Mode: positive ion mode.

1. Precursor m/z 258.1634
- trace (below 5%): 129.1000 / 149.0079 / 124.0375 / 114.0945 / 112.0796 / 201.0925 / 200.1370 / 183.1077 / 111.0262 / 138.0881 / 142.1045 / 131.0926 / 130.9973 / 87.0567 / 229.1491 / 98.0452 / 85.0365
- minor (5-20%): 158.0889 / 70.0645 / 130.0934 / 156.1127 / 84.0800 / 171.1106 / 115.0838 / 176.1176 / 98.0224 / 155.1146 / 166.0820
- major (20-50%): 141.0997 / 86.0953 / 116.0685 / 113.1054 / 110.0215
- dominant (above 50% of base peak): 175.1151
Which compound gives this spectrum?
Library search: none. Ranked ion formulas (unconfirmed): C12H24N3OS+ 0.12. Low-mass fragments fit 86.0953 C5H12N+, 84.0800 C5H10N+, 70.0645 C4H8N+. Often a marker: 86.0953 (leucine or isoleucine immonium), 70.0645 (proline immonium); isomers are possible. RT = 129 s

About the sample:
Organism: Mus musculus
MS platform: impact
This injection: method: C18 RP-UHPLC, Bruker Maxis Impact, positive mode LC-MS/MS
Tags: GNPS, Metabolomics, mus musculus
